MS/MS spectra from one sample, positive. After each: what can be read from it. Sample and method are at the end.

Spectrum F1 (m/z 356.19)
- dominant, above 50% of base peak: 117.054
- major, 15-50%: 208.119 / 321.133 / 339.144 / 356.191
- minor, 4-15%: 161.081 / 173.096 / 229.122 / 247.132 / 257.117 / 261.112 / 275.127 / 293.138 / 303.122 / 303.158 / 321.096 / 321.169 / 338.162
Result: Small ions: 161.081 C7H13O4+, 117.054 C5H9O3+. Formula: undetermined. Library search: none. RT 283 s.

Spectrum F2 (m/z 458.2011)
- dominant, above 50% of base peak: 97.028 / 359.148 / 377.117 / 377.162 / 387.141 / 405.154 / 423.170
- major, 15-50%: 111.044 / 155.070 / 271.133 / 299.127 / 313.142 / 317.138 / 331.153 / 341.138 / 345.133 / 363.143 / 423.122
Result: Small ions: 155.070 C8H11O3+, 111.044 C6H7O2+, 97.028 C5H5O2+. Formula: undetermined. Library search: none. RT 291 s.

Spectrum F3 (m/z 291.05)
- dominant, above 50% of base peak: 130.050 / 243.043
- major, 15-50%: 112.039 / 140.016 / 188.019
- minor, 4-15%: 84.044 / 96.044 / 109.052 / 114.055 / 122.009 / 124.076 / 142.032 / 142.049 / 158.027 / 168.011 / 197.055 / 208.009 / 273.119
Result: Small ions: 142.049 C6H8NO3+, 130.050 C5H8NO3+, 112.039 C5H6NO2+, 96.044 C5H6NO+, 84.044 C4H6NO+. Formula: undetermined. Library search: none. RT 301 s.

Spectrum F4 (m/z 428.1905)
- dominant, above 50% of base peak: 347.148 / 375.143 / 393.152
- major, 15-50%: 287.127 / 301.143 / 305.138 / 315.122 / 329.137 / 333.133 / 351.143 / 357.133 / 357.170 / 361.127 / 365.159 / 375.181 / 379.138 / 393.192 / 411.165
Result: Formula: undetermined. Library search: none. RT 322 s.

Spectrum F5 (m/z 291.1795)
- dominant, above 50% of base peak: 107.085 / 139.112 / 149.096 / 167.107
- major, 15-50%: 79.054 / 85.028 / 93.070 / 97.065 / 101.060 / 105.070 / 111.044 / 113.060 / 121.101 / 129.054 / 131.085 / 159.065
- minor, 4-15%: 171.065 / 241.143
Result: Small ions: 159.065 C7H11O4+, 149.096 C10H13O+, 139.112 C9H15O+, 131.085 C10H11+, 129.054 C6H9O3+, 121.101 C9H13+, 113.060 C6H9O2+, 107.085 C8H11+, 105.070 C8H9+, 101.060 C5H9O2+, 97.065 C6H9O+, 93.070 C7H9+, 85.028 C4H5O2+, 79.054 C6H7+. Formula: undetermined. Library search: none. RT 337 s.

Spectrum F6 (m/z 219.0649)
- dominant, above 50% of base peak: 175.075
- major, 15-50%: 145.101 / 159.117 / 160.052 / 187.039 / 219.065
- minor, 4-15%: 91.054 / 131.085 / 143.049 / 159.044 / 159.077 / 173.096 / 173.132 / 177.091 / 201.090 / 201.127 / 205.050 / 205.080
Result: Small ions: 131.085 C10H11+, 91.054 C7H7+. Formula: undetermined. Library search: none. RT 354 s.

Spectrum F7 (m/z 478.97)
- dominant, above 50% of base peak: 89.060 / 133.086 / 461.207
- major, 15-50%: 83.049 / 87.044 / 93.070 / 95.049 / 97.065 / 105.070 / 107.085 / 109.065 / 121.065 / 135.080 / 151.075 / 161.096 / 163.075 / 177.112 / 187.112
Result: Small ions: 151.075 C9H11O2+, 135.080 C9H11O+, 121.065 C8H9O+, 109.065 C7H9O+, 107.085 C8H11+, 105.070 C8H9+, 97.065 C6H9O+, 95.049 C6H7O+, 93.070 C7H9+, 89.060 C4H9O2+, 87.044 C4H7O2+, 83.049 C5H7O+. Formula: undetermined. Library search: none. RT 367 s.

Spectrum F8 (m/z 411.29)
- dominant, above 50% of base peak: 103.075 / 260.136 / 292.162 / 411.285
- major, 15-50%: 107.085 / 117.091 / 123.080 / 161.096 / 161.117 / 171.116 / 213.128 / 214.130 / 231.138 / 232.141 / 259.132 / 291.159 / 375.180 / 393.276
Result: Small ions: 171.116 C13H15+, 161.117 C8H17O3+, 123.080 C8H11O+, 117.091 C6H13O2+, 107.085 C8H11+, 103.075 C5H11O2+. Formula: undetermined. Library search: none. RT 381 s.

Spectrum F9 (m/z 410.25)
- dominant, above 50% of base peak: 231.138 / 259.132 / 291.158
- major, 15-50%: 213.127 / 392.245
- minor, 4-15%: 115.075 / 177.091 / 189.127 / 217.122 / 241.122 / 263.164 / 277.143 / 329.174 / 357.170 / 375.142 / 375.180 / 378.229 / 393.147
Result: Small ions: 115.075 C6H11O2+. Formula: undetermined. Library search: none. RT 381 s.

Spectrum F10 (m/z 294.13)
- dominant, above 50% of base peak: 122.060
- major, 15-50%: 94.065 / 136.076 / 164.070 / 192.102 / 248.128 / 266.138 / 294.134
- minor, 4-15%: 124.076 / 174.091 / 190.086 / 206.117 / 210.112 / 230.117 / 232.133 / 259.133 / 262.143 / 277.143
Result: Small ions: 136.076 C8H10NO+, 124.076 C7H10NO+, 122.060 C7H8NO+, 94.065 C6H8N+. Formula: undetermined. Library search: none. RT 391 s.

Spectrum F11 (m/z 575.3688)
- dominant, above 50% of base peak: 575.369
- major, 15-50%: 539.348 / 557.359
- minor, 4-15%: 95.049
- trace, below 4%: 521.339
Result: Small ions: 95.049 C6H7O+. Formula: undetermined. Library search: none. RT 404 s.

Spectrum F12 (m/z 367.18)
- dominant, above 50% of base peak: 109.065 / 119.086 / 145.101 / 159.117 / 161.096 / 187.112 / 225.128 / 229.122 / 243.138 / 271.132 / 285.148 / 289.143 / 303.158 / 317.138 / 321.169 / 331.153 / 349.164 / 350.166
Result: Likely calcium adduct ion: CaC18H31O5+. RT 407 s.

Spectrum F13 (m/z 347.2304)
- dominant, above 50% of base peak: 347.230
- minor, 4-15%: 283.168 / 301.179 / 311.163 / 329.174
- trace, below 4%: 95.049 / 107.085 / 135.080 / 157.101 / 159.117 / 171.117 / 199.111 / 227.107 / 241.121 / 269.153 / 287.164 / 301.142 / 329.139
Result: Small ions: 135.080 C9H11O+, 107.085 C8H11+, 95.049 C6H7O+. Formula: undetermined. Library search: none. RT 413 s.

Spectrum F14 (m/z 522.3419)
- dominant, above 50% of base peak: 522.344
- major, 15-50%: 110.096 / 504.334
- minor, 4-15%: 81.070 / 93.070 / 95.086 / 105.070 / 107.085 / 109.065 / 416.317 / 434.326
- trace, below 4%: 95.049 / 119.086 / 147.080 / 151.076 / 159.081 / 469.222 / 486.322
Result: Small ions: 119.086 C9H11+, 110.096 C7H12N+, 109.065 C7H9O+, 107.085 C8H11+, 105.070 C8H9+, 95.086 C7H11+, 95.049 C6H7O+, 93.070 C7H9+, 81.070 C6H9+. Formula: undetermined. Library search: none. RT 420 s.

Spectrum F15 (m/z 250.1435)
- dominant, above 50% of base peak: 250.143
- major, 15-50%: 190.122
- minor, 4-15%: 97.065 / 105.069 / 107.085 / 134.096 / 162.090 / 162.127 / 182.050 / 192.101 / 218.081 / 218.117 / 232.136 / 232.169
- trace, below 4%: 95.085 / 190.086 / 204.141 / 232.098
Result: Small ions: 162.127 C11H16N+, 134.096 C9H12N+, 107.085 C8H11+, 105.069 C8H9+, 97.065 C6H9O+, 95.085 C7H11+. Formula: undetermined. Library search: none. RT 422 s.
